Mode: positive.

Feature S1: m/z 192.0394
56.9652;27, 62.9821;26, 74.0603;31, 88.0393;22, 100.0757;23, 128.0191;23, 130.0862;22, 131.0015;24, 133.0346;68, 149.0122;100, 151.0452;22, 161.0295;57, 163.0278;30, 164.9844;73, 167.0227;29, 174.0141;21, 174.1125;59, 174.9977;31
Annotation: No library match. No confident formula. Low-mass fragments fit 88.0393 C3H6NO2+. tR 0.3 min.

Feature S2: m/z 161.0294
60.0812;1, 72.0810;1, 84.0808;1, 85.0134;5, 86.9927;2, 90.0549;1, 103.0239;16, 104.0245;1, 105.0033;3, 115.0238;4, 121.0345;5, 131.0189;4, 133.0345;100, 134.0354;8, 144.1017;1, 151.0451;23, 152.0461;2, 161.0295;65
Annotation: Probably not a sample metabolite as such: magnesium adduct ion, MgC4H9O5+. tR 0.3 min.

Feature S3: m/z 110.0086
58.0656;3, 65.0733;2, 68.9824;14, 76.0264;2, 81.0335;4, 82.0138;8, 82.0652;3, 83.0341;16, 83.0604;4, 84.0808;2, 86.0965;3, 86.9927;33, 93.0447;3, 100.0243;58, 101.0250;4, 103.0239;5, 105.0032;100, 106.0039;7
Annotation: Probably not a sample metabolite as such: magnesium adduct ion, MgC3H4NO2+. tR 0.3 min.

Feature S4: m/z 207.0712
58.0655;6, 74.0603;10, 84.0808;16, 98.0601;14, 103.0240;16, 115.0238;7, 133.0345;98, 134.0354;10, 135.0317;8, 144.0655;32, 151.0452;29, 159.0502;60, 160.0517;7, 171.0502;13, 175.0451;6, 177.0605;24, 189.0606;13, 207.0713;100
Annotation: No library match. No confident formula. Precursor loses H2O to 189.0606, CH2O to 177.0605, 2 H2O to 171.0502. tR 0.3 min.

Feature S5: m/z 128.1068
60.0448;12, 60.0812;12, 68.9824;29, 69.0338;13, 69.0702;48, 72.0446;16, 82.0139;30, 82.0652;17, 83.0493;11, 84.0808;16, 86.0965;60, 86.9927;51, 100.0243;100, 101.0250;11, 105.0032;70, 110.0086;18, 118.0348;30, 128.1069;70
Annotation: Ion formula probably C7H14NO+. tR 0.4 min.

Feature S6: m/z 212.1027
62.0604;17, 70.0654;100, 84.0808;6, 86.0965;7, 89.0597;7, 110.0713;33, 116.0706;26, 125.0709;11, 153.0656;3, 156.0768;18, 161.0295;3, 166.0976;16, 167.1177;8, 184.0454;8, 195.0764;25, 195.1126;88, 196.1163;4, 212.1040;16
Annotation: C9H14N3O3+; most likely C9H13N3O3 as [M+H]+. No structure assigned. A better scan would help confirm this. tR 0.4 min.
Peaks:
62.0604 C2H8NO+
70.0654 C4H8N+
84.0808 C5H10N+
86.0965 C5H12N+
89.0597 C4H9O2+
110.0713 C5H8N3+
116.0706 C5H10NO2+ loss of C4H4N2O
125.0709 C6H9N2O+ loss of C3H5NO2
156.0768 C6H10N3O2+ loss of C3H4O
166.0976 C8H12N3O+ loss of CH2O2
195.0764 C9H11N2O3+ loss of NH3
212.1040 C9H14N3O3+ (precursor)

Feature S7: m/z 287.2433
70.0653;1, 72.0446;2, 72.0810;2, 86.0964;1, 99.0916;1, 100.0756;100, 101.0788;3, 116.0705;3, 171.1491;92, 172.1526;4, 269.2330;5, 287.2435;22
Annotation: Likely N1,N12-Diacetylspermine, CC(=O)NCCCNCCCCNCCCNC(C)=O (C14H30N4O2, [M+H]+). tR 0.4 min.
Peaks:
100.0756 C5H10NO+ from *CCCNC(C)=O
171.1491 C9H19N2O+ from *CCCCNCCCNC(C)=O
269.2330 C14H29N4O+ loss of H2O
287.2435 C14H31N4O2+ (precursor)
Structure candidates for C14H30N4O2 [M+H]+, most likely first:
N1,N12-Diacetylspermine, CC(=O)NCCCNCCCCNCCCNC(C)=O 0.73
other 0.27

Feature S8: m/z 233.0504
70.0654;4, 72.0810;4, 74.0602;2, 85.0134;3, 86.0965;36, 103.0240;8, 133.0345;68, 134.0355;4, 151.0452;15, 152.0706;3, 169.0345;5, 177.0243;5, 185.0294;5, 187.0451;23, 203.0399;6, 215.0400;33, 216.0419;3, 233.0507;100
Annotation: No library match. No confident formula. Precursor loses H2O to 215.0400, CH2O2 to 187.0451. tR 0.4 min.

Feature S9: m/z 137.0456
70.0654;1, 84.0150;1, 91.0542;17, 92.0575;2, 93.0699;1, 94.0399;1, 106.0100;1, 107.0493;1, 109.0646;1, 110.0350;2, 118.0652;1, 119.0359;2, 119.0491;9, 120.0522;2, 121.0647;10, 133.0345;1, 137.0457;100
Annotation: The ion is C5H5N4O+. tR 0.4 min.

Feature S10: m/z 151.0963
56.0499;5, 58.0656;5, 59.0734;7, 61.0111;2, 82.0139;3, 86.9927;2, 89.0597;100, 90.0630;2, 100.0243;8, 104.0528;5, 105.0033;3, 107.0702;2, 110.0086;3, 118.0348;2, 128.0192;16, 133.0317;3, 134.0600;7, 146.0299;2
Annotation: Likely Triethylene glycol, OCCOCCOCCO (C6H14O4, [M+H]+). Class: Organooxygen compounds. tR 0.4 min.
Peaks:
89.0597 C4H9O2+ from *CCOCCO
Structure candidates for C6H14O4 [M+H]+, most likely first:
Triethylene glycol, OCCOCCOCCO 0.77
other 0.23

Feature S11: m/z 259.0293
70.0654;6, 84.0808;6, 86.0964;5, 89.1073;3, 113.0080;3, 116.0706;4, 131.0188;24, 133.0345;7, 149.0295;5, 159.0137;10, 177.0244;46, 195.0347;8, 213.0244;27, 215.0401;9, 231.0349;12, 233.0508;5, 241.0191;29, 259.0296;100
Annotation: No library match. Formula candidates: C10H12ClN2O2S+ (score 0.85, explains 70%); C9H12N2O3PS+ (score 0.15, explains 70%). The first would be C10H11ClN2O2S as [M+H]+. If C10H12ClN2O2S+: fragment formulas: 241.0191 C10H10ClN2OS+, 231.0349 C9H12ClN2OS+, 215.0401 C9H12ClN2S+, 213.0244 C9H10ClN2S+, 177.0244 C6H10ClN2S+, 116.0706 C5H10NO2+, 84.0808 C5H10N+, 70.0654 C4H8N+. Precursor loses H2O to 241.0191, CO to 231.0349, CO2 to 215.0401, CH2O2 to 213.0244. tR 0.4 min.

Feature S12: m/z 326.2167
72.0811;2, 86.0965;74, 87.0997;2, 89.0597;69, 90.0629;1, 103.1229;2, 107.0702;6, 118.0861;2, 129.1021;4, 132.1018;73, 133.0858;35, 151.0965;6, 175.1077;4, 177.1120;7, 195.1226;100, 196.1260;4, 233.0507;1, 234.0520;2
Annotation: Ion formula probably C14H32NO7+. This ion alone may not settle the call. tR 0.4 min.
Peaks:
86.0965 C5H12N+
89.0597 C4H9O2+
107.0702 C4H11O3+
132.1018 C6H14NO2+
151.0965 C6H15O4+
177.1120 C8H17O4+
195.1226 C8H19O5+

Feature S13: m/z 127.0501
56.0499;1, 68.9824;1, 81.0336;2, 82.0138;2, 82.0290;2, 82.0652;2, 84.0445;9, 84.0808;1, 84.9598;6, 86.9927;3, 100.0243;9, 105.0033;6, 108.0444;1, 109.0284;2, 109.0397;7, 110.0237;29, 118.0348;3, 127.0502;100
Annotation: Likely Thymine, Cc1cnc(O)nc1O (C5H6N2O2, [M+H]+). tR 0.4 min.
Peaks:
56.0499 C3H6N+ loss of C2HNO2
82.0290 C4H4NO+ loss of CH3NO
84.0445 C4H6NO+ loss of HNCO
109.0397 C5H5N2O+ loss of H2O
110.0237 C5H4NO2+ loss of NH3
127.0502 C5H7N2O2+ (precursor)
Structure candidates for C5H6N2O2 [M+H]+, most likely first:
Thymine, Cc1cnc(O)nc1O 0.86
other 0.14

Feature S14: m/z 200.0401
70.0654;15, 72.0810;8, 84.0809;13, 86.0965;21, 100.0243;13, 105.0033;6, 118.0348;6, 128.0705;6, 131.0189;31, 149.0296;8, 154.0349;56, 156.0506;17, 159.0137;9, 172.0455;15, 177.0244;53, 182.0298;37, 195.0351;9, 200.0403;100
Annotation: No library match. No confident formula. Precursor loses H2O to 182.0298, CO to 172.0455, CO2 to 156.0506, CH2O2 to 154.0349. tR 0.4 min.

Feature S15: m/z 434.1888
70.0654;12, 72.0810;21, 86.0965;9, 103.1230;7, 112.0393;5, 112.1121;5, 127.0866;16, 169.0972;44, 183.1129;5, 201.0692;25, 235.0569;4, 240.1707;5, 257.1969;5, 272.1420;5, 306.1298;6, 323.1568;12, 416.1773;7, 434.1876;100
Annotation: C17H32N5O4S2+; most likely C17H31N5O4S2 as [M+H]+. No structure assigned. tR 0.4 min.
Peaks:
70.0654 C4H8N+
72.0810 C4H10N+
86.0965 C5H12N+
103.1230 C5H15N2+
112.0393 C5H6NO2+
112.1121 C7H14N+
127.0866 C6H11N2O+
169.0972 C8H13N2O2+
183.1129 C9H15N2O2+
240.1707 C12H22N3O2+
257.1969 C12H25N4O2+
272.1420 C12H22N3O2S+
306.1298 C12H24N3O2S2+
323.1568 C12H27N4O2S2+
416.1773 C17H30N5O3S2+ loss of H2O
434.1876 C17H32N5O4S2+ (precursor)

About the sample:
Sample origin: Homo sapiens
Instrument: Q Exactive
Study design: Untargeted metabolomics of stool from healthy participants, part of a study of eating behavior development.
Material: stool
Method: C18 RP-UHPLC, Q Exactive, positive mode
Clinical group: healthy
Extract: ethanol-water (9:1)
Dataset: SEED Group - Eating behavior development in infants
